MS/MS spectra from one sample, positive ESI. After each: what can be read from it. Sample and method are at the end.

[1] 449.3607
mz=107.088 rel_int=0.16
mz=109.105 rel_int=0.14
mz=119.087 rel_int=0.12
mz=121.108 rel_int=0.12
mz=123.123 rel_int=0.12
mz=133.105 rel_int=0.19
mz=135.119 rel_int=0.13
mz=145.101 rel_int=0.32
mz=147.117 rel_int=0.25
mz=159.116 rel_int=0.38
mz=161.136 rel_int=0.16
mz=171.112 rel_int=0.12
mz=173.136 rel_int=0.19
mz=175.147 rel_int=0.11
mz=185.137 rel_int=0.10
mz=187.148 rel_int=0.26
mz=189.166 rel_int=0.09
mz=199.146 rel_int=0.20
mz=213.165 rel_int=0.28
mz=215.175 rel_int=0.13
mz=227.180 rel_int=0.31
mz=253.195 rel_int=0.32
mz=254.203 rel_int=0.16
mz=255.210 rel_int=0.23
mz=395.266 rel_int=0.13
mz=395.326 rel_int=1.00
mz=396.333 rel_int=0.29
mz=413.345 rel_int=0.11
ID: Ion C28H49O4+, likely [M+H]+ of C28H48O4; structure open. RT = 6.2 min

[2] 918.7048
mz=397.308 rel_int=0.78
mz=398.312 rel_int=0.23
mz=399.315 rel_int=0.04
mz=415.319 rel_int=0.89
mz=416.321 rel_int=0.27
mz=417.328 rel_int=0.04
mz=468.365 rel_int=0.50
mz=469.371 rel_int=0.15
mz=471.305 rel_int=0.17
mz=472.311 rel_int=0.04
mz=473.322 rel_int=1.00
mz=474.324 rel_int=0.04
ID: Tentatively trihydroxycholestanoic acid, CC(CCCC(C)C1CCC2C3C(O)CC4CC(O)CCC4(C)C3CC(O)C12C)C(=O)O or a related isomer (C27H46O5, [2M+NH4]+). This ion alone may not settle the call. (p = 0.57). RT = 5.8 min.
Annotated peaks: 397.308 = C27H41O2+; 415.319 = C27H43O3+; 471.305 = C36H39+; 473.322 = C36H41+

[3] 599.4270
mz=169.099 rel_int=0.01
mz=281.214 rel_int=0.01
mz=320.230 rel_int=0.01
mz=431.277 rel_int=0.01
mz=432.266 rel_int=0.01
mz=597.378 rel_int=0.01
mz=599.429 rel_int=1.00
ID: Ion C35H60NaO6+, likely [M+Na]+ of C35H60O6; structure open. Class: Steroids and steroid derivatives. This ion alone may not settle the call. (p = 0.87). RT = 6.5 min.
Annotated peaks: 281.214 = C17H29O3+; 599.429 = C35H60NaO6+ precursor

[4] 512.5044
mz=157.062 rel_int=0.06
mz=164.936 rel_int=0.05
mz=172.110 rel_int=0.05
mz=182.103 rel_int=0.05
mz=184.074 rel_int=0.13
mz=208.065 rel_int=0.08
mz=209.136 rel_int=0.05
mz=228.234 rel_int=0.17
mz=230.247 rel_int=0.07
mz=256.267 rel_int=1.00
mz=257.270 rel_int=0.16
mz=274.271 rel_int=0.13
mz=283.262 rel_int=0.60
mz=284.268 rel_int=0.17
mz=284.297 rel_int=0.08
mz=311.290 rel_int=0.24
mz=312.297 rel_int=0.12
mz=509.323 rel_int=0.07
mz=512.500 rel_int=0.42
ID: Composition C32H66NO3+; not identified further. This scan alone may not settle the call. (p = 0.95). RT = 7.6 min.
Annotated peaks: 228.234 = C14H30NO+; 230.247 = C14H32NO+; 256.267 = C16H34NO+; 283.262 = C18H35O2+; 284.297 = C18H38NO+; 512.500 = C32H66NO3+ precursor

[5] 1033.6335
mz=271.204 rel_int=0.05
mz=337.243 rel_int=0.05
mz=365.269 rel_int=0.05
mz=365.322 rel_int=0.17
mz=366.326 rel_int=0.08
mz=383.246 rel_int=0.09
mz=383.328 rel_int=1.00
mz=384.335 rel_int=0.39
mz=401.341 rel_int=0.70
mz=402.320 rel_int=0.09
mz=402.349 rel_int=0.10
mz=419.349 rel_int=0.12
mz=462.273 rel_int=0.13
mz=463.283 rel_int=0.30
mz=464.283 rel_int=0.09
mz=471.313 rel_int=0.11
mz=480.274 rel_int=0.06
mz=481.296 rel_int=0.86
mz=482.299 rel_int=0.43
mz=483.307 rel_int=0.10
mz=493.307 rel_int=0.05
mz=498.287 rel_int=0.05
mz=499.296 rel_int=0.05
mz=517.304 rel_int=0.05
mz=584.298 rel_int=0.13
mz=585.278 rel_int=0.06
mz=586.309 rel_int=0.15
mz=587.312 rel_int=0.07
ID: Best ion formula, uncertain: C54H97O14S2+. (p = 0.57). RT = 5.4 min.
Annotated peaks: 271.204 = C19H27O+; 337.243 = C17H37O4S+; 365.269 = C22H37O4+; 383.328 = C27H43O+; 401.341 = C27H45O2+; 419.349 = C27H47O3+; 463.283 = C30H39O4+

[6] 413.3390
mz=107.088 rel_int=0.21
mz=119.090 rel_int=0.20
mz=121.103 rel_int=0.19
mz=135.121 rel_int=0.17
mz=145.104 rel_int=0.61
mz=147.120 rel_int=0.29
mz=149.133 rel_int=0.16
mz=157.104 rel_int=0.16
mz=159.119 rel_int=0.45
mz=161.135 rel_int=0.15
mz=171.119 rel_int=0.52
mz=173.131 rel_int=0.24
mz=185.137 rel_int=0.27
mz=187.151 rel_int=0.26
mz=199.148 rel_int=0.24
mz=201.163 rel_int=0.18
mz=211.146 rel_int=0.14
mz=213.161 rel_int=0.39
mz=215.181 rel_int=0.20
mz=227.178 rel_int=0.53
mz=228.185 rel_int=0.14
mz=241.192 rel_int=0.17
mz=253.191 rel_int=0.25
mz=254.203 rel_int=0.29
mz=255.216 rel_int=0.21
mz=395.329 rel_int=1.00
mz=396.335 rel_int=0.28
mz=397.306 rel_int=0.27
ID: Best ion formula, uncertain: C28H45O2+. This ion alone may not settle the call. RT = 6.3 min

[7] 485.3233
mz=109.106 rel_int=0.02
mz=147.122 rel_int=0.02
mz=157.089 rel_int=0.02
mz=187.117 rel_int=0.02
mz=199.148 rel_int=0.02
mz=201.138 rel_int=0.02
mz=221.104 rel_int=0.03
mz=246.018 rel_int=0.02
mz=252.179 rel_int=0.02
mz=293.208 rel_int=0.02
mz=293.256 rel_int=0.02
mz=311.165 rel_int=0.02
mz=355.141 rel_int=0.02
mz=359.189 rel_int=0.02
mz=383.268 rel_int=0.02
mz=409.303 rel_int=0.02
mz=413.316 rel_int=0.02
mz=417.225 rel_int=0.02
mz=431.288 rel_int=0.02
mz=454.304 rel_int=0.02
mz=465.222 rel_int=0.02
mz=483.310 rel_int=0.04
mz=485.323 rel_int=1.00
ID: Best ion formula, uncertain: C28H46NaO5+. This scan alone may not settle the call. RT = 6.0 min

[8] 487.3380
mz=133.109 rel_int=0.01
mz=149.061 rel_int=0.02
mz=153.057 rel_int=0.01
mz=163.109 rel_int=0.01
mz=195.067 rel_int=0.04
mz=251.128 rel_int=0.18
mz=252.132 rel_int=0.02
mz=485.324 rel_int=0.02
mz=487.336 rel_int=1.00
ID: Best ion formula, uncertain: C28H48NaO5+. This scan alone may not settle the call. (p = 0.81). RT = 6.0 min.
Ranked candidates for C28H48O5 [M+Na]+: 5-Thca, CC(C)CCCC(C)C1CCC2C3C(O)CC4(C(=O)O)CC(O)CCC4(C)C3CC(O)C12C, p=0.16; CC(CCC(C)C1CCC2C3C(O)CC4CC(O)CCC4(C)C3CC(O)C12C)C(C)C(=O)O, p=0.03; something else, p=0.81
Annotated peaks: 149.061 = C9H9O2+; 195.067 = C10H11O4+; 487.336 = C28H48NaO5+ precursor

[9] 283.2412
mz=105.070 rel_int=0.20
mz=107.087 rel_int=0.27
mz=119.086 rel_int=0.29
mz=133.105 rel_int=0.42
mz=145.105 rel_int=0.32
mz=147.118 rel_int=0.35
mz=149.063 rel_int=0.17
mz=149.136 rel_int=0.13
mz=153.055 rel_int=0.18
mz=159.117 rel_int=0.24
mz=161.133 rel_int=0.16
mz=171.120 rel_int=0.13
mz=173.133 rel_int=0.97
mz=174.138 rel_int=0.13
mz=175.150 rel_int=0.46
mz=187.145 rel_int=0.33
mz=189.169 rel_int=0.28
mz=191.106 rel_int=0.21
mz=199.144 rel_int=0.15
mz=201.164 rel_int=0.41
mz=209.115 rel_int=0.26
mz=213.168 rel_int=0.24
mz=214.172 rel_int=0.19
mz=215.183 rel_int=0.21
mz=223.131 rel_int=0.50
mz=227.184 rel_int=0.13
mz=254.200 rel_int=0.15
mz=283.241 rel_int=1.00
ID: Composition C21H31+; not identified further. This scan alone may not settle the call. RT = 5.6 min

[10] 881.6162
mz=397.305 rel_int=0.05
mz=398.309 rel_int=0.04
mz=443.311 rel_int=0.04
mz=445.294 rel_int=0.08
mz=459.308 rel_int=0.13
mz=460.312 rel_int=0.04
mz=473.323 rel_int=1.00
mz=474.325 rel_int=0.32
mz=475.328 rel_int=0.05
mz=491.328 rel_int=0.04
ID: Ion C52H85N2O9+, likely [M+H]+ of C52H84N2O9; structure open. This scan alone may not settle the call. (p = 0.70). RT = 5.9 min.
Ranked candidates for C52H84N2O9 [M+H]+: CC(CCC(=O)NCC(=O)OC1CCC2(C)C(C1)CC(O)C1C2CCC2(C)C(C(C)CCC(=O)NCC(=O)O)CCC12)C1CCC2C3C(O)CC4CC(O)CCC4(C)C3CCC12C, p=0.38; CC(CCC(=O)NCC(=O)O)C1CCC2C3C(O)CC4CC(OC(=O)CNC(=O)CCC(C)C5CCC6C7CCC8CC(O)CCC8(C)C7CC(O)C56C)CCC4(C)C3CCC12C, p=0.06; something else, p=0.56
Annotated peaks: 397.305 = C22H41N2O4+

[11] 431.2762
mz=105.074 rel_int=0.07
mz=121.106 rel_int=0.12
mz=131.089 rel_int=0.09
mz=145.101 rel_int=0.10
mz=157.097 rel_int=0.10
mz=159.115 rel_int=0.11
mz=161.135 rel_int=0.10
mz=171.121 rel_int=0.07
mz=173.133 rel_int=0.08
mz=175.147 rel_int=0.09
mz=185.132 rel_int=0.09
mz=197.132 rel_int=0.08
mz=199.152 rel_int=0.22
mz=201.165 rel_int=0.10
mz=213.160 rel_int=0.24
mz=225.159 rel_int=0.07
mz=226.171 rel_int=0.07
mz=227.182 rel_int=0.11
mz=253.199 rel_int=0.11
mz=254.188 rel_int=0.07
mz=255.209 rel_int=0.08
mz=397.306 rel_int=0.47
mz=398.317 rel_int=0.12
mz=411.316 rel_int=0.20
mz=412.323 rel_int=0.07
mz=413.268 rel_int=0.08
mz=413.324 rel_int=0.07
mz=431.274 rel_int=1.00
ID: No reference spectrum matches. No confident formula. Neutral losses: H2O to 413.268. RT = 5.9 min

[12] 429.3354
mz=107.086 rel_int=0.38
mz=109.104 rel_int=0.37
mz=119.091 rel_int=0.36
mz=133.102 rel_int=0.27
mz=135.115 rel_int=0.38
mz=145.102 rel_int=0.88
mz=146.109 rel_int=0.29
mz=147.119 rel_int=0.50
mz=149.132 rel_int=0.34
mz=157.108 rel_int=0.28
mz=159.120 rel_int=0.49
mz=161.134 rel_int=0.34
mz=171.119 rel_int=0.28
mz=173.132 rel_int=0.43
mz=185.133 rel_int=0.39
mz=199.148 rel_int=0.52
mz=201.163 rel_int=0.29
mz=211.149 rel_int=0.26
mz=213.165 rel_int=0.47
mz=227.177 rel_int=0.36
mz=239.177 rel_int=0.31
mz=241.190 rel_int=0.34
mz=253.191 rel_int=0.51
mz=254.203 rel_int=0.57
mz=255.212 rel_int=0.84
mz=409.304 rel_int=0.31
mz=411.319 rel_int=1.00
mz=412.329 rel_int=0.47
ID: Composition C28H45O3+; not identified further. RT = 5.9 min

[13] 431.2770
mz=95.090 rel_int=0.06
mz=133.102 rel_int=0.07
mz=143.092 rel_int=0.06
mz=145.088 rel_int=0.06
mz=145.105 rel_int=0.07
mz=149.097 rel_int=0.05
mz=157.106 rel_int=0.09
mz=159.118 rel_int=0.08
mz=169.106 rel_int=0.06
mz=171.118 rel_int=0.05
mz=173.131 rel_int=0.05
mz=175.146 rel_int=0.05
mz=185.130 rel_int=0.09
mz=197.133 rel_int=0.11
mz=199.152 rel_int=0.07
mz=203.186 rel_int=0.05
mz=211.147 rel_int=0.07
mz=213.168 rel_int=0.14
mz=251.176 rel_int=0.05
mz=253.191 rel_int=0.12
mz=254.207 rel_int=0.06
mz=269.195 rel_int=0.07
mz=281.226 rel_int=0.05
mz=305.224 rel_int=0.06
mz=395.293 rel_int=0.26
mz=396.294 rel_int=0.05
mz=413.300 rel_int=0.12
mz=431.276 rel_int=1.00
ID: Best ion formula, uncertain: C26H39O5+. RT = 5.6 min

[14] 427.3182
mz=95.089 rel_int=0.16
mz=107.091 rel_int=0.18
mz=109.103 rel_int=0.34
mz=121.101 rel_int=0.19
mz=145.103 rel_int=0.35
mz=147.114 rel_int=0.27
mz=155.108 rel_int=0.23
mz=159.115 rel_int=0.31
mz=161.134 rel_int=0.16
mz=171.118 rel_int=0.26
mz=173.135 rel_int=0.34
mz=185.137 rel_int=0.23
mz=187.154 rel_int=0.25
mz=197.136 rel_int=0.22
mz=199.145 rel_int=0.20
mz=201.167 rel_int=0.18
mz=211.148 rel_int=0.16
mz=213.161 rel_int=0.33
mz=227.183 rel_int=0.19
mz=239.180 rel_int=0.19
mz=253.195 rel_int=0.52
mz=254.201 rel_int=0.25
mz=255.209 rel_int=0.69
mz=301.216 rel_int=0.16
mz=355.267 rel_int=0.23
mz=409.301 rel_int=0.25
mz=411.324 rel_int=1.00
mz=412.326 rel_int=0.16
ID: Composition C28H43O3+; not identified further. Class: Steroids and steroid derivatives. This scan alone may not settle the call. (p = 0.97). RT = 5.8 min.
Annotated peaks: 109.103 = C8H13+; 121.101 = C9H13+; 145.103 = C11H13+; 155.108 = C9H15O2+; 161.134 = C12H17+; 171.118 = C13H15+; 173.135 = C13H17+; 201.167 = C15H21+; 211.148 = C16H19+; 227.183 = C17H23+; 239.180 = C18H23+ (C10H20O3 lost); 253.195 = C19H25+ (C9H18O3 lost); 255.209 = C19H27+ (C9H16O3 lost); 301.216 = C20H29O2+ (C8H14O lost); 355.267 = C24H35O2+ (C4H8O lost)

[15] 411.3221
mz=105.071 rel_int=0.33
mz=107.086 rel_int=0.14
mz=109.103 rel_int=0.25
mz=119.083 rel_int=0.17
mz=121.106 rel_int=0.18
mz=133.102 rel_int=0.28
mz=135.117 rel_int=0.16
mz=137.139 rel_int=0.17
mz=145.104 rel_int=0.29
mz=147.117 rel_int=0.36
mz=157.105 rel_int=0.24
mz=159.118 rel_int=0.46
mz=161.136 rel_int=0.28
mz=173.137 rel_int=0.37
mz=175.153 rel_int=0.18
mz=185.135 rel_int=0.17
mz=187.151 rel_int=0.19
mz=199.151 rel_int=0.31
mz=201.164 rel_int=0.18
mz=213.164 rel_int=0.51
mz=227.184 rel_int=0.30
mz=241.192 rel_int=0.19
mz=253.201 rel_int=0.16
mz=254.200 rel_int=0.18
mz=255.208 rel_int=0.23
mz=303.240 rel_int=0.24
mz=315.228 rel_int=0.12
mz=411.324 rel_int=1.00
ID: Best ion formula, uncertain: C28H43O2+. This ion alone may not settle the call. (p = 0.69). RT = 6.0 min.
Annotated peaks: 105.071 = C8H9+; 107.086 = C8H11+; 109.103 = C8H13+; 133.102 = C10H13+; 135.117 = C10H15+; 147.117 = C11H15+; 159.118 = C12H15+; 185.135 = C14H17+; 187.151 = C14H19+; 199.151 = C15H19+; 201.164 = C15H21+; 213.164 = C16H21+ (C12H22O2 lost); 411.324 = C28H43O2+ precursor

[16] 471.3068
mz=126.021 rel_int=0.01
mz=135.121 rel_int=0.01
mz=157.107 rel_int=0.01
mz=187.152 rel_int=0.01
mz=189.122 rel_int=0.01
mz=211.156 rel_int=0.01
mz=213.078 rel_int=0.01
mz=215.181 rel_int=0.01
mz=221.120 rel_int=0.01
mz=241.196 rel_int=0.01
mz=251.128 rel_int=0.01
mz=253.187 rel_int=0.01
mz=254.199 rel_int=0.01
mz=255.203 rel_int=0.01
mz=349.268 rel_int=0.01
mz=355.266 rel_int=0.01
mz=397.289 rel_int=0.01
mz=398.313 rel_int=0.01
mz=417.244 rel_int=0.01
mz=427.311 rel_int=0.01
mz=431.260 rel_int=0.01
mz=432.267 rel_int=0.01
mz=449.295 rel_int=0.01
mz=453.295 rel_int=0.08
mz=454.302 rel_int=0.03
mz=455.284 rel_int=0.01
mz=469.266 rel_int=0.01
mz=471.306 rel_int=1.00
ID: Best ion formula, uncertain: C27H44NaO5+. This scan alone may not settle the call. (p = 0.78). RT = 5.7 min.
Annotated peaks: 213.078 = C10H13O5+; 215.181 = C16H23+; 221.120 = C13H17O3+; 453.295 = C27H42NaO4+ (H2O lost); 471.306 = C27H44NaO5+ precursor

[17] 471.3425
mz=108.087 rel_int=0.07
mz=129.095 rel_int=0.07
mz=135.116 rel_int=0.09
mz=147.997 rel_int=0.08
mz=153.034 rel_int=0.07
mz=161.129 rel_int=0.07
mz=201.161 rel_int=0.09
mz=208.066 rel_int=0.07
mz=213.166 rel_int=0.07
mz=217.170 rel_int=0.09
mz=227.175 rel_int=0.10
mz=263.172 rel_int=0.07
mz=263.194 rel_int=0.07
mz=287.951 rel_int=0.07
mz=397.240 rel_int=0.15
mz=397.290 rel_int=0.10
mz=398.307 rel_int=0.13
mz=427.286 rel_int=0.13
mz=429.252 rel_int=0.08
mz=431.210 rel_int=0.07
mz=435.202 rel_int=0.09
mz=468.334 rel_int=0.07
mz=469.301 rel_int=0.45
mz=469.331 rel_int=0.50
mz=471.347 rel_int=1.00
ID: Best ion formula, uncertain: C30H47O4+. This scan alone may not settle the call. RT = 6.2 min

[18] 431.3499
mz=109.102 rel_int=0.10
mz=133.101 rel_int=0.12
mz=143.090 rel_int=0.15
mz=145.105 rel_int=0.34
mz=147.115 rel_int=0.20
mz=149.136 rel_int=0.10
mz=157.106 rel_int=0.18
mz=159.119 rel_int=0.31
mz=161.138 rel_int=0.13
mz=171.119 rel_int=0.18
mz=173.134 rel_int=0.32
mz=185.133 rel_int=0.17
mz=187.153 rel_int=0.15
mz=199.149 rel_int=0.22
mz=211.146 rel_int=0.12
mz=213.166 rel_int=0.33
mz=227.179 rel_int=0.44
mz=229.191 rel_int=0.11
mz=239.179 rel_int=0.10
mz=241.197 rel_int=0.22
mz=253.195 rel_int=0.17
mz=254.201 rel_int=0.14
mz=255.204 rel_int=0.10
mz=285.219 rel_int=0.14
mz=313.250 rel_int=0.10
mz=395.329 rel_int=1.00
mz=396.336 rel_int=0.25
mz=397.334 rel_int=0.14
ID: Best ion formula, uncertain: C28H47O3+. This ion alone may not settle the call. (p = 0.88). RT = 6.3 min.
Annotated peaks: 109.102 = C8H13+; 133.101 = C10H13+; 159.119 = C12H15+; 171.119 = C13H15+; 173.134 = C13H17+; 185.133 = C14H17+; 199.149 = C15H19+; 213.166 = C16H21+; 227.179 = C17H23+; 241.197 = C18H25+ (C10H22O3 lost); 395.329 = C28H43O+ (2 H2O lost)

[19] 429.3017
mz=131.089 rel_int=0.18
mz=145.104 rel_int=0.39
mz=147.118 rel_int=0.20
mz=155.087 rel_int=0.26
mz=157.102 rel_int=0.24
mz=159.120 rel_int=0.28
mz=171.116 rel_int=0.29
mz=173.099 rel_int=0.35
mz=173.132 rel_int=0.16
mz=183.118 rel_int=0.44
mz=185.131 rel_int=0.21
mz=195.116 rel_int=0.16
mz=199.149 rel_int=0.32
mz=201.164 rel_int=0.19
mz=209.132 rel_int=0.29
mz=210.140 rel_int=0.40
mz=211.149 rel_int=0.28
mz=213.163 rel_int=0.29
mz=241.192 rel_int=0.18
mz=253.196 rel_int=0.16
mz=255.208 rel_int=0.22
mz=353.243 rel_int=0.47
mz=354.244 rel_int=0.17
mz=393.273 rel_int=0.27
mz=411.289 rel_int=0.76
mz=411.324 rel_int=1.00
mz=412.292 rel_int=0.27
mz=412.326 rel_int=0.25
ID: Composition C27H41O4+; not identified further. Class: Steroids and steroid derivatives. This scan alone may not settle the call. (p = 0.97). RT = 6.0 min.
Annotated peaks: 147.118 = C11H15+; 155.087 = C12H11+; 157.102 = C12H13+; 171.116 = C13H15+; 173.099 = C12H13O+; 173.132 = C13H17+; 183.118 = C14H15+; 185.131 = C14H17+; 195.116 = C15H15+; 199.149 = C15H19+; 201.164 = C15H21+; 209.132 = C16H17+; 211.149 = C16H19+; 213.163 = C16H21+; 253.196 = C19H25+ (C8H16O4 lost); 411.289 = C27H39O3+ (H2O lost)

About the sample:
Source given for the study: animalia
Acquired on: maXis
Preparation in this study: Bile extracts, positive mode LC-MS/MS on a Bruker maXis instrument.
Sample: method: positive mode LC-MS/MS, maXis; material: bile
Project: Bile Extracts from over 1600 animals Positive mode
Keywords: Bile Acids, Animals, Bile Salts
